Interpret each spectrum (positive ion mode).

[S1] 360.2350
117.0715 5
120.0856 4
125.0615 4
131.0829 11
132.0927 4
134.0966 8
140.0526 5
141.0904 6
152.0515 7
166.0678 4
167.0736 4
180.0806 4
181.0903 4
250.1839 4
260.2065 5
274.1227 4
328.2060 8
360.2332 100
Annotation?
Tentative composition C22H34NOS+. RT 299 s.

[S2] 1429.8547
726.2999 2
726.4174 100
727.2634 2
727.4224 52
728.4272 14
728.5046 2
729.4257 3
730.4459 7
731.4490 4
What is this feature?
Tentative composition C80H114N10NaO12+. This ion alone may not settle the call. Some main peaks are unassigned, so the spectrum may be mixed. RT 299 s.

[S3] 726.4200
250.1785 1 C15H24NO2+
265.1261 1 C10H18N4NaO3+
316.1624 8 C15H23N3NaO3+
317.1702 2
334.2117 1
362.2119 3
371.6955 4
372.1955 3 C25H26NO2+
372.6909 1
387.1990 3 C18H28N4NaO4+
388.1989 2
397.1834 5 C19H26N4NaO4+
398.1927 1
464.2895 1
526.2641 3
723.4146 2
723.9126 2
726.4191 100 C40H57N5NaO6+ (precursor)
Identity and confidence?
Tentatively Carmabin A, C#CCCCCC(C)CC(C)C(=O)N(C)C(Cc1ccccc1)C(=O)NC(C)C(=O)N(C)C(C)C(=O)N(C)C(Cc1ccc(OC)cc1)C(N)=O or a related isomer (C40H57N5O6, [M+Na]+). Likely class: Carboxylic acids and derivatives. Confidence 0.53. RT 300 s.
Structure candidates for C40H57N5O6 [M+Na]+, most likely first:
- Carmabin A, C#CCCCCC(C)CC(C)C(=O)N(C)C(Cc1ccccc1)C(=O)NC(C)C(=O)N(C)C(C)C(=O)N(C)C(Cc1ccc(OC)cc1)C(N)=O, p=0.53
- something else, p=0.47

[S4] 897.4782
134.0959 13 C9H12N+
143.1199 4
171.1501 6
211.1308 5
234.1472 5 C14H20NO2+
244.1326 100 C15H18NO2+
245.1359 16
262.1447 9
275.1699 6 C11H23N4O4+
318.1685 9 C18H24NO4+
344.2537 4 C17H34N3O4+
372.2128 5 C17H30N3O6+
395.0679 9
397.0718 4
425.1755 5
433.0453 10
438.2033 8
897.4808 46 C46H69N6O10S+ (precursor)
What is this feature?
Likely formula C46H68N6O10S ([M+H]+, ion C46H69N6O10S+). Likely class: Peptidomimetics. Confidence 0.75. RT 346 s.
Structure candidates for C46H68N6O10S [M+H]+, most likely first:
- carriebowmide sulfone, CCCC1NC(=O)C(C)NC(=O)C(CC(C)C)N(C)C(=O)C(Cc2ccccc2)NC(=O)C(CCS(C)(=O)=O)NC(=O)C(Cc2ccccc2)N(C)C(=O)C(C(C)C)OC(=O)C1C, p=0.18
- something else, p=0.82

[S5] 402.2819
100.0295 3
105.0697 6 C8H9+
117.0714 5
119.0841 4
133.1009 5 C10H13+
134.0967 4 C9H12N+
135.1160 5 C10H15+
139.0444 5 C7H9NS+•
140.0525 9 C7H10NS+
145.1032 8 C8H17S+
148.1169 4
153.0545 4
179.0776 3
199.1489 3
248.2179 3
289.1945 3
370.2536 4 C24H36NS+ loss of CH4O
402.2803 100 C25H40NOS+ (precursor)
Identity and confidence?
Likely formula C25H39NOS ([M+H]+, ion C25H40NOS+). Confidence 0.75. RT 413 s.
Structure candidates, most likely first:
- C=CCC(CCC1(C)CC1C1CC1CCC=CC1CSC(C2CC2C)=N1)OC as [M+H]+, p=0.46
- CC(CCCN=C=S)C1CCC2C3CCC4CC(O)CCC4(C)C3CC(O)C12C as [M+H-H2O]+, p=0.06
- something else, p=0.48

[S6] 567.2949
260.1249 4 C13H16N4O2+•
346.1945 8
407.2225 9
421.2393 23
422.2438 9
423.2516 4
465.2298 6 C31H31NO3+•
466.2291 3
479.2443 18
480.2447 4
481.2539 6
494.2627 18
495.2712 10 C31H35N4O2+ loss of C3H4O2
507.2798 4
538.2609 5
539.2621 4 C32H35N4O4+ loss of C2H4
565.3694 4
567.2950 100 C34H39N4O4+ (precursor)
What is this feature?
Likely formula C34H38N4O4 ([M+H]+, ion C34H39N4O4+). Likely class: Tetrapyrroles and derivatives. Confidence 0.85. RT 394 s.

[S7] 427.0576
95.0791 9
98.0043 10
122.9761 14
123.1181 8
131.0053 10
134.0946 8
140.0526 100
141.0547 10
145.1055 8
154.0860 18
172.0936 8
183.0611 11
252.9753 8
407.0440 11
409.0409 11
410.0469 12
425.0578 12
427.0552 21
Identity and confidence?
Small ions: 154.0860 C8H12NO2+. RT 264 s.

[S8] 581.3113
119.0860 2 C9H11+
407.2213 3
421.2384 13 C28H29N4+
422.2394 6
436.2148 2
436.2606 4
476.2496 3
479.2440 4
480.2481 2 C30H32N4O2+•
493.2575 5 C31H33N4O2+ loss of C4H8O2
494.2675 15 C33H36NO3+ loss of C2H5N3O
495.2721 4
507.2766 3 C34H37NO3+•
508.2834 2 C34H38NO3+ loss of CH3N3O
552.2752 4
553.2804 13 C33H37N4O4+ loss of C2H4
554.2785 4
581.3112 100 C35H41N4O4+ (precursor)
Best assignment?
Likely formula C35H40N4O4 ([M+H]+, ion C35H41N4O4+). Confidence 0.80. RT 420 s.

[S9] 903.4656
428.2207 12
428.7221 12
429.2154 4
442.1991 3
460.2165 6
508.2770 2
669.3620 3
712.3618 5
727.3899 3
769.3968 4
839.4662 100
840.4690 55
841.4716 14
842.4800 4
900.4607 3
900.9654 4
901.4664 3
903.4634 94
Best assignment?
Likely formula C46H68N6O9S ([M+Na]+, ion C46H68N6NaO9S+). Confidence 0.74. RT 307 s.
Structure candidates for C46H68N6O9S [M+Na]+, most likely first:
- Carriebowmide, CCCC1NC(=O)C(C)NC(=O)C(CC(C)C)N(C)C(=O)C(Cc2ccccc2)NC(=O)C(CC[S+](C)[O-])NC(=O)C(Cc2ccccc2)N(C)C(=O)C(C(C)C)OC(=O)C1C, p=0.37
- something else, p=0.63

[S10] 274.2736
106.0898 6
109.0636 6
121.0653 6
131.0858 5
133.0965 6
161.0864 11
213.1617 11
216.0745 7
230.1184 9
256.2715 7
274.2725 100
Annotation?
Tentative composition C16H36NO2+. RT 196 s.

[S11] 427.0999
105.0714 12
109.0655 20
129.0673 11
134.0955 41 C9H12N+
135.0986 10
137.0603 16
140.0522 16 C7H10NS+
143.0852 16 C11H11+
145.0419 24
168.1001 27
173.0372 42
188.0538 12
209.0125 100 C8H11Cl2O2+ (piece *C(=O)C=C(CC(C)C(Cl)Cl)OC)
210.0164 10
211.0091 73 C9H8ClN2S+
219.0936 61
220.0973 12
295.2033 10
Annotation?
Likely Dechlorobarbamide, COC(=CC(=O)N(C)C(Cc1ccccc1)c1nccs1)CC(C)C(Cl)Cl (C20H24Cl2N2O2S, [M+H]+). Likely class: Benzene and substituted derivatives. Confidence 0.71. RT 318 s.
Structure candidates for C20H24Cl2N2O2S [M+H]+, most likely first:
- Dechlorobarbamide, COC(=CC(=O)N(C)C(Cc1ccccc1)c1nccs1)CC(C)C(Cl)Cl, p=0.71
- something else, p=0.29

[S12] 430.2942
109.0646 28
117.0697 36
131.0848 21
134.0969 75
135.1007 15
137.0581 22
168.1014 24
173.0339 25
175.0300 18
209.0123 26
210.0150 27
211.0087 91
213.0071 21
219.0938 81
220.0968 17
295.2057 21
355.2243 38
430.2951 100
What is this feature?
Small ions: 131.0848 C10H11+, 117.0697 C9H9+, 109.0646 C7H9O+. RT 321 s.

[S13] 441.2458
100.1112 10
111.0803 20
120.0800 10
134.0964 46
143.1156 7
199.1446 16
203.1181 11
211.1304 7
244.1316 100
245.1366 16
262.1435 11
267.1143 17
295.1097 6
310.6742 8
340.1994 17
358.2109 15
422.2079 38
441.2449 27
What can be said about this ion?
Small ions: 134.0964 C9H12N+, 120.0800 C8H10N+, 111.0803 C7H11O+, 100.1112 C6H14N+. RT 311 s.

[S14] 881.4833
100.1123 5 C6H14N+
111.0812 3
128.1071 3
134.0965 10 C9H12N+
156.1018 4 C8H14NO2+
171.1491 5 C9H19N2O+
234.1492 3
244.1322 100 C15H18NO2+
245.1351 23
258.1451 3
262.1414 6
318.1669 7
340.2013 3
344.2515 10
404.1987 6
422.2096 12
638.3583 3
881.4822 53 C46H69N6O9S+ (precursor)
Best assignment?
Tentatively Carriebowmide, CCCC1NC(=O)C(C)NC(=O)C(CC(C)C)N(C)C(=O)C(Cc2ccccc2)NC(=O)C(CC[S+](C)[O-])NC(=O)C(Cc2ccccc2)N(C)C(=O)C(C(C)C)OC(=O)C1C or a related isomer (C46H68N6O9S, [M+H]+). Likely class: Peptidomimetics. Confidence 0.51. RT 305 s.
Structure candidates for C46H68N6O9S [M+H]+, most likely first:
- Carriebowmide, CCCC1NC(=O)C(C)NC(=O)C(CC(C)C)N(C)C(=O)C(Cc2ccccc2)NC(=O)C(CC[S+](C)[O-])NC(=O)C(Cc2ccccc2)N(C)C(=O)C(C(C)C)OC(=O)C1C, p=0.41
- something else, p=0.59

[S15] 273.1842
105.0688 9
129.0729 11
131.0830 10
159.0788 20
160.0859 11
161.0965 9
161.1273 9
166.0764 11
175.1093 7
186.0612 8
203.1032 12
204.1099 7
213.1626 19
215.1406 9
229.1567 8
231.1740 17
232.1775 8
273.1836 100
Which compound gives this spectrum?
Tentative composition C18H25O2+. RT 199 s.

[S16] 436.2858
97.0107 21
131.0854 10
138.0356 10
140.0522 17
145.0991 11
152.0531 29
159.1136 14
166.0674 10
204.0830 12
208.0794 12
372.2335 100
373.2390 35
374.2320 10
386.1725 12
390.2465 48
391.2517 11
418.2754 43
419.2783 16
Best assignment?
Neutral losses: H2O to 418.2754. Small ions: 131.0854 C10H11+. Candidate ion formulas, none certain: C25H42NO3S+ 0.26. RT 203 s.

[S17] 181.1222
91.0539 5 C7H7+ loss of C4H10O2
93.0693 4 C7H9+ loss of C4H8O2
105.0693 12 C8H9+ loss of C3H8O2
107.0491 3 C7H7O+ loss of C4H10O
107.0862 13
117.0706 4
119.0746 5
121.0636 4 C8H9O+ loss of C3H8O
121.1012 12 C9H13+ loss of C2H4O2
130.0768 5 C10H10+•
135.0803 4 C9H11O+ loss of C2H6O
135.1160 23 C10H15+ loss of CH2O2
139.0743 5 C8H11O2+ loss of C3H6
145.1015 8 C11H13+ loss of 2 H2O
148.0876 4 C10H12O+•
163.1104 25 C11H15O+ loss of H2O
164.1142 4
181.1212 100 C11H17O2+ (precursor)
Annotation?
Likely Dihydroactinidiolide, CC1(C)CCCC2(C)OC(=O)C=C12 (C11H16O2, [M+H]+). Confidence 0.73. RT 192 s.
Structure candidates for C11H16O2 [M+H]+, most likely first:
- Dihydroactinidiolide, CC1(C)CCCC2(C)OC(=O)C=C12, p=0.73
- 3,6,6-trimethyl-4,5,7,7a-tetrahydro-1-benzofuran-2-one, CC1=C2CCC(C)(C)CC2OC1=O, p=0.06
- 3,4-dimethyl-1-oxaspiro[4.5]dec-3-en-2-one, CC1=C(C)C2(CCCCC2)OC1=O, p=0.05
- something else, p=0.16

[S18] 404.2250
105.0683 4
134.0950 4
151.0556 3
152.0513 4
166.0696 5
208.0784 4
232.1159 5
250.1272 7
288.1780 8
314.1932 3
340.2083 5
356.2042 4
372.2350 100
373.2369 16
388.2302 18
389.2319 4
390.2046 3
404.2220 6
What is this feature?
Candidate ion formulas, none certain: C23H34NO3S+ 0.55; C17H35NNaO8+ 0.36. Top candidate: [M+H]+ of C23H33NO3S. Under C23H34NO3S+: fragments: 356.2042 C22H30NOS+, 340.2083 C22H30NS+, 288.1780 C18H26NS+, 232.1159 C14H18NS+, 208.0784 C11H14NOS+. RT 209 s.

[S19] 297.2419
113.0955 5 C7H13O+
121.1001 6 C9H13+
133.1030 5
135.1138 5
147.1180 4
149.1321 7 C11H17+
153.1273 4 C10H17O+
155.1072 7
167.1426 9 C11H19O+
173.1377 5
195.1391 8
205.1936 7 C15H25+ loss of C3H8O3
215.1779 9 C16H23+ loss of C2H10O3
223.2046 18 C15H27O+ loss of C3H6O2
224.2108 5
233.1870 7
251.1994 100 C16H27O2+ loss of C2H6O
252.2018 24
What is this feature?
A weak lead: FA 16:2;O ethyl ester, C18H32O3, [M+H]+. Confidence 0.60. RT 422 s.

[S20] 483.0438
134.0948 7
143.0264 4
144.0320 4
179.0033 10 C5H8ClN2OS+
180.9964 6
188.0220 4
188.0509 25
206.9969 4
268.1333 5
389.1045 6 C18H23ClN2NaO2S+ loss of C2Cl2
425.0835 5 C20H23Cl2N2O2S+ loss of ClNa
445.0540 10
447.0660 100 C20H22Cl2N2NaO2S+ loss of HCl
448.0666 19
449.0631 50
450.0663 6
451.0599 7
483.0420 54 C20H23Cl3N2NaO2S+ (precursor)
Identity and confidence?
[M+Na]+ of C20H23Cl3N2O2S; best candidate, uncertain: Barbamide, COC(=CC(=O)N(C)C(Cc1ccccc1)c1nccs1)CC(C)C(Cl)(Cl)Cl. Likely class: Benzene and substituted derivatives. Confidence 0.61. RT 367 s.
Structure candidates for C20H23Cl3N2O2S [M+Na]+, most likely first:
- Barbamide, COC(=CC(=O)N(C)C(Cc1ccccc1)c1nccs1)CC(C)C(Cl)(Cl)Cl, p=0.61
- something else, p=0.39

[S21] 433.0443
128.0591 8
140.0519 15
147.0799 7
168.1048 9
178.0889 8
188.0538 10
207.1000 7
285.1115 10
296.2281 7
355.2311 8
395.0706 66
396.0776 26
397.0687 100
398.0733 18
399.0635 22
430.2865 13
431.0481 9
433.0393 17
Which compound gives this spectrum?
Neutral losses: HCl to 397.0687. RT 332 s.

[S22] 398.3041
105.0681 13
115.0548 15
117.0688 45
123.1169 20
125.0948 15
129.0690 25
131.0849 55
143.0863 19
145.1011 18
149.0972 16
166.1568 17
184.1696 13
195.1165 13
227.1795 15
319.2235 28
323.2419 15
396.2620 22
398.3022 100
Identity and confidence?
Tentative composition C26H40NO2+. RT 425 s.

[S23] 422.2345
140.0527 26 C7H10NS+
152.0517 42 C8H10NS+
180.0835 21 C10H14NS+
194.0611 23
208.0785 85 C11H14NOS+
232.0806 26
234.0918 18
236.0727 32 C12H14NO2S+
268.0990 27 C13H18NO3S+
336.1777 18 C22H26NS+ loss of CH10O4
354.1873 38 C22H28NOS+ loss of CH8O3
355.1941 19 C19H31O4S+ loss of C4H5N
372.1958 62
386.2156 25 C23H32NO2S+ loss of 2 H2O
404.2244 100 C23H34NO3S+ loss of H2O
405.2289 33
407.0508 24
422.2321 19 C23H36NO4S+ (precursor)
Identity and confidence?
Tentative composition C23H36NO4S+. Confidence 0.59. RT 222 s.

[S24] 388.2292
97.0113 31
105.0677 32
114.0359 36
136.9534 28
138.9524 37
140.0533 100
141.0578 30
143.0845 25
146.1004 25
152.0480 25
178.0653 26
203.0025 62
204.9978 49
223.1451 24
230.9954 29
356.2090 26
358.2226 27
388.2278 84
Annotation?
Small ions: 143.0845 C11H11+. RT 245 s.

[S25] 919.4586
395.0724 6
462.0683 7
468.2156 18
468.7239 9
677.9809 4
789.9819 5
891.4589 6 C45H68N6NaO9S+ loss of CO
902.5342 5
916.4528 5
917.4850 6
919.4605 100 C46H68N6NaO10S+ (precursor)
What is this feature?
Tentative composition C46H68N6NaO10S+. This ion alone may not settle the call. Confidence 0.77. RT 347 s.

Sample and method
Sample origin: Alcyonacea (coral)
MS platform: maXis 4G
Preparation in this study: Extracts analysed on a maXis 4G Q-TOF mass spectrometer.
Material: coral extract
Method: maXis 4G, LC-MS/MS
Project: SIO coral
Tags: coral
